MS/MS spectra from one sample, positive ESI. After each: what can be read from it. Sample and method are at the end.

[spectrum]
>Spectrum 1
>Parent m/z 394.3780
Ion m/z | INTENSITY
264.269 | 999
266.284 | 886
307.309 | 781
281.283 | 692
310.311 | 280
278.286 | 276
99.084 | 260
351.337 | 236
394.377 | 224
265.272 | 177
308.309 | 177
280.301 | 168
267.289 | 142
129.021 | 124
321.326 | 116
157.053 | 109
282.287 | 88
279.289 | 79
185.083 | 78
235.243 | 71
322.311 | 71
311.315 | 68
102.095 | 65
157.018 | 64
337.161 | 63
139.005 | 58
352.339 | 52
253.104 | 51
Formula candidates: C24H48N3O+ (score 0.23, explains 84%). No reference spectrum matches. Eluted at 6.3 min.

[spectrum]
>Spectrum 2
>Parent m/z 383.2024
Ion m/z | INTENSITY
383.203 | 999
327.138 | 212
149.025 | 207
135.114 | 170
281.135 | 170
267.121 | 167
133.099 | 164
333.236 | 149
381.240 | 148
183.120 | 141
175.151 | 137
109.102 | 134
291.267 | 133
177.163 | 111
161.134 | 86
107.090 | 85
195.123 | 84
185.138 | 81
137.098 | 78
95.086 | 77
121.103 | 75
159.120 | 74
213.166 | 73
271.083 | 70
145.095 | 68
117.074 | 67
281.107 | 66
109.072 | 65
Composition C18H32NaO7+; not identified further. A better scan would help confirm this. Eluted at 6.4 min.

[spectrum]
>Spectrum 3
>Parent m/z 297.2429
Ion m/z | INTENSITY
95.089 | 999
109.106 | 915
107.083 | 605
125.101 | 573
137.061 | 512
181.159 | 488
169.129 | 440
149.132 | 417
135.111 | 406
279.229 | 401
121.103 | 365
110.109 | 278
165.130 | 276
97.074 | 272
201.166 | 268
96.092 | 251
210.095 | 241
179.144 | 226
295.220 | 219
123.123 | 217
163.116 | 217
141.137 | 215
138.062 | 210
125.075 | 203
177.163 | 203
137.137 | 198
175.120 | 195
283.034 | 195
Composition C18H33O3+; not identified further. A better scan would help confirm this. Some main peaks are unassigned, so the spectrum may be mixed. Eluted at 6.4 min.

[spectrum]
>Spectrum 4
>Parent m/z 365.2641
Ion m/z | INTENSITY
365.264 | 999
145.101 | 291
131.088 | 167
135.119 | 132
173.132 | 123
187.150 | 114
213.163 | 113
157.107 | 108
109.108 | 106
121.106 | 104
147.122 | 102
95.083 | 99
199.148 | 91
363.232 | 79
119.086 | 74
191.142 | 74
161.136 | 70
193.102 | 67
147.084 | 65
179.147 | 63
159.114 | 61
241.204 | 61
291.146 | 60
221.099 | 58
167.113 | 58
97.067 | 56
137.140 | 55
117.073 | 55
Fragments with one fitting formula: 119.086 C9H11+. No confident formula. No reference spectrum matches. Eluted at 6.6 min.

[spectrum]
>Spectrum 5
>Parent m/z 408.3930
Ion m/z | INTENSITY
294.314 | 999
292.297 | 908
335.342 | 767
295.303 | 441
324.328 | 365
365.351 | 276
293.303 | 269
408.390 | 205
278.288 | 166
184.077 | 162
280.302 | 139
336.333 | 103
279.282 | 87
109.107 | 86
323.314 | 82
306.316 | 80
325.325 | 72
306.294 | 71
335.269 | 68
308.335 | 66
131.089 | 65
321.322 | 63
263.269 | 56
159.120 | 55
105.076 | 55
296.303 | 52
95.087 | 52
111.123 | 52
Formula candidates: C25H50N3O+ (score 0.13, explains 48%). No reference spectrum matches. Eluted at 6.6 min.

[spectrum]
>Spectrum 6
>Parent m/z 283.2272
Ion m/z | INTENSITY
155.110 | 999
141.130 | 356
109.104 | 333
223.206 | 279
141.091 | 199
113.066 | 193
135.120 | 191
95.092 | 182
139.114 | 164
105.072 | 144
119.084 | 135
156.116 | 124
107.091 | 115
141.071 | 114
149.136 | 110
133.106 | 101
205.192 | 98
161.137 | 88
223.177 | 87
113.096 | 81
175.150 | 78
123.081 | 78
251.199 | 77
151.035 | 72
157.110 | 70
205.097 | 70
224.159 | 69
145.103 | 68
Best ion formula, uncertain: C17H31O3+. A better scan would help confirm this. Some main peaks are unassigned, so the spectrum may be mixed. Eluted at 6.6 min.

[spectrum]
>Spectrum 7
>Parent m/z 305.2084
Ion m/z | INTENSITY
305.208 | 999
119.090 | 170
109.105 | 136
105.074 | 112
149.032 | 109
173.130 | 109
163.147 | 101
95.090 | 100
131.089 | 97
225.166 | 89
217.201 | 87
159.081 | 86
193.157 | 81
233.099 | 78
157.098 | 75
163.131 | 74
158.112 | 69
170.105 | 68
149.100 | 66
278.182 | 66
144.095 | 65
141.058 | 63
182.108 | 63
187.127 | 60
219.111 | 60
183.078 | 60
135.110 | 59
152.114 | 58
Best ion formula, uncertain: C17H30NaO3+. Another ion of the same compound would help confirm this. Eluted at 6.7 min.

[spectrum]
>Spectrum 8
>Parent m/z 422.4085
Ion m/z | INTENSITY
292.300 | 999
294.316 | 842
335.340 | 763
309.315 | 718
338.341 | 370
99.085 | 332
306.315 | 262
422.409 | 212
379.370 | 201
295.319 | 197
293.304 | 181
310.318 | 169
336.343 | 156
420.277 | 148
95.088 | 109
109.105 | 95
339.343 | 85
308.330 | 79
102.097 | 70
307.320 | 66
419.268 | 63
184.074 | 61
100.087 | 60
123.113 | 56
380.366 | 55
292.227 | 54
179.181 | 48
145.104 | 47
Formula candidates: C26H52N3O+ (score 0.38, explains 58%). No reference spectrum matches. Eluted at 6.7 min.

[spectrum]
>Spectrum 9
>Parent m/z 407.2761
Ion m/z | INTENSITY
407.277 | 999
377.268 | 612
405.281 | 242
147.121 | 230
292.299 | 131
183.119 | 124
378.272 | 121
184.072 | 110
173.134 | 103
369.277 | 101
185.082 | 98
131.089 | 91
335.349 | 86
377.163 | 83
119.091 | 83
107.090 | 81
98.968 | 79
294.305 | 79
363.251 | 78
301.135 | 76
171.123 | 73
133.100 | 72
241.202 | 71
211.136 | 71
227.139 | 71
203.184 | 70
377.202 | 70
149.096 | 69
Precursor loses CH2O to 377.268. No confident formula. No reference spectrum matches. Eluted at 6.8 min.

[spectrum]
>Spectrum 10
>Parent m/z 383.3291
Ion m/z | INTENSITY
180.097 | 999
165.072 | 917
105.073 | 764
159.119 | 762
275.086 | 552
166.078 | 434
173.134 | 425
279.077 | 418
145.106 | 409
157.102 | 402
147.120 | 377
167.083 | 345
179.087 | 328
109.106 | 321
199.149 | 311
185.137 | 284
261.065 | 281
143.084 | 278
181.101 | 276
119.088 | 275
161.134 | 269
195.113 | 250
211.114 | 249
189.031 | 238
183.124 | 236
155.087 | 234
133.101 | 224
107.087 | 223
Composition C27H43O+; not identified further. Some main peaks are unassigned, so the spectrum may be mixed. Eluted at 6.9 min.

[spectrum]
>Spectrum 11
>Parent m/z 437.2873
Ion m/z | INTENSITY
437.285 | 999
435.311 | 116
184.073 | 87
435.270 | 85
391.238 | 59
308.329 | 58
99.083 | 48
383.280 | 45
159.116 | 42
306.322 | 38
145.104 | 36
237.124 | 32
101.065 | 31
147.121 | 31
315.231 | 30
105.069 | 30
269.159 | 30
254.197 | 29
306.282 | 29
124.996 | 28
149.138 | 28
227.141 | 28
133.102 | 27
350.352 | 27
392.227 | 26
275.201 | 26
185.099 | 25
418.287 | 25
Precursor loses C2H7N to 392.227. No confident formula. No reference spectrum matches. Eluted at 7.0 min.

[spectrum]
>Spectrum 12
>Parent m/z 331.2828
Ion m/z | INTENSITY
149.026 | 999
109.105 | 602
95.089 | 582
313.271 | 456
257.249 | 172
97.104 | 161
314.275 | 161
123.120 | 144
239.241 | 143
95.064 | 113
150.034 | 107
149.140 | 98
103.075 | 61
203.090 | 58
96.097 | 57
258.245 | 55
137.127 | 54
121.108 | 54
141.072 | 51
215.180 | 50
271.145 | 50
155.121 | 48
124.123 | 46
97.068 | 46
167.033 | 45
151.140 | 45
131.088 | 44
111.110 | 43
Composition C19H39O4+; not identified further. Some main peaks are unassigned, so the spectrum may be mixed. Eluted at 7.1 min.

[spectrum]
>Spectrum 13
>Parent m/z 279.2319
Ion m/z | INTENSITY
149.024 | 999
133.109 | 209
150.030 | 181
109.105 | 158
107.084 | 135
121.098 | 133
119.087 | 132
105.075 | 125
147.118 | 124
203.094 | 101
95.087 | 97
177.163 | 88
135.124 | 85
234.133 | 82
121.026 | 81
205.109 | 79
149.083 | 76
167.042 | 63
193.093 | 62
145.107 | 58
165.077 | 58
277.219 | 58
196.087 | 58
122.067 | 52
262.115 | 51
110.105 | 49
Composition C18H31O2+; not identified further. A better scan would help confirm this. Some main peaks are unassigned, so the spectrum may be mixed. Eluted at 7.1 min.

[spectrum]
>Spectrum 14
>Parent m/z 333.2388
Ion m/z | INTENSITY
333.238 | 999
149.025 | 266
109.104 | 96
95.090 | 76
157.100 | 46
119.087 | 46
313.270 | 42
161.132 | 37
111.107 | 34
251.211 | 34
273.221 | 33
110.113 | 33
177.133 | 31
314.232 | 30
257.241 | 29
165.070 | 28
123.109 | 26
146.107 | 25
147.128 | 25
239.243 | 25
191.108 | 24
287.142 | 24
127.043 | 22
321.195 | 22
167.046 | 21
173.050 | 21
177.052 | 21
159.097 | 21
Fragments with one fitting formula: 161.132 C12H17+. No confident formula. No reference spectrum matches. Eluted at 7.2 min.

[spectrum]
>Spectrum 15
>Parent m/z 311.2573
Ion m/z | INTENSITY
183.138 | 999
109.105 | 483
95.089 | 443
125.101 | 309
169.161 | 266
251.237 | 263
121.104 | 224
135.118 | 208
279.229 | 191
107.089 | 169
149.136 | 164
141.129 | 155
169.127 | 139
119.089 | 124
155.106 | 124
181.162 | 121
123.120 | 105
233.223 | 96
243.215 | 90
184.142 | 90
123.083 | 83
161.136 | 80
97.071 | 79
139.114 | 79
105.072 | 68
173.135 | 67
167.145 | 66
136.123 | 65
Composition C19H35O3+; not identified further. Some main peaks are unassigned, so the spectrum may be mixed. Eluted at 7.2 min.

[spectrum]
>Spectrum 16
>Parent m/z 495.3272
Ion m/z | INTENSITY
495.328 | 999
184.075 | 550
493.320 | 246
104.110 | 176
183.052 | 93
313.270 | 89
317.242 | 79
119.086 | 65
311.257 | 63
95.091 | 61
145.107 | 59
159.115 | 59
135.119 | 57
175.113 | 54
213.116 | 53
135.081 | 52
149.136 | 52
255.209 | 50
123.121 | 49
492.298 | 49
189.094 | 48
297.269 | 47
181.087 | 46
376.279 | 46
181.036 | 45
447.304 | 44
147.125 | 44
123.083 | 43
Fragments with one fitting formula: 147.125 C5H15N4O+, 119.086 C9H11+. No confident formula. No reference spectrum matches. Eluted at 7.4 min.

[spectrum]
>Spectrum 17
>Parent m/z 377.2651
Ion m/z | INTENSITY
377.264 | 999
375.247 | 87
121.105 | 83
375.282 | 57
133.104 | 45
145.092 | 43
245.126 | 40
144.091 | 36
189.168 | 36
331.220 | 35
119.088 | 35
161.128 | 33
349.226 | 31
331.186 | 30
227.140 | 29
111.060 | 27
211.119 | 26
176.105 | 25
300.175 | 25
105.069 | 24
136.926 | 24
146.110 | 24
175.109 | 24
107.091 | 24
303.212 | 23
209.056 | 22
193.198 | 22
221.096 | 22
Best ion formula, uncertain: C21H38NaO4+. Another ion of the same compound would help confirm this. Eluted at 7.5 min.

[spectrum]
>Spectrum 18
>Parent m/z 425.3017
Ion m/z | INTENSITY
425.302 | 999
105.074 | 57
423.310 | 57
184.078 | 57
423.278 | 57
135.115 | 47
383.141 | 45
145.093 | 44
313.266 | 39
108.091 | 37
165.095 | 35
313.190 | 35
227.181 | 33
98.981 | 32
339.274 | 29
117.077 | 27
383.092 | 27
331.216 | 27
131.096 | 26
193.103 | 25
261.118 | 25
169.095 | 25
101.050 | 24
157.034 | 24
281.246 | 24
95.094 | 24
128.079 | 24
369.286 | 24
Best ion formula, uncertain: C28H41O3+. A better scan would help confirm this. Eluted at 7.5 min.

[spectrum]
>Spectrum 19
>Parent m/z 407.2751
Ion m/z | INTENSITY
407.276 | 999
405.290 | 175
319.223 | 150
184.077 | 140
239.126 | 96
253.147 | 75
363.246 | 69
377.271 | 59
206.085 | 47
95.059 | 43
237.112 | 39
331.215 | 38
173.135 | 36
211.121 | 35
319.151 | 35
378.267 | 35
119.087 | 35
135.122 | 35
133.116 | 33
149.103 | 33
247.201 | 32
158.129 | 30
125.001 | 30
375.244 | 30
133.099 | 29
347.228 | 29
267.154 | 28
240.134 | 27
No confident formula. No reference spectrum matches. Eluted at 7.5 min.

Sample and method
Source given for the study: animalia
Mass spectrometer: maXis
Preparation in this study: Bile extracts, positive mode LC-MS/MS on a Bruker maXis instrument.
Material: bile
Method: positive mode LC-MS/MS, maXis
Dataset: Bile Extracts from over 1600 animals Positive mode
Tags: Bile Acids, Animals, Bile Salts
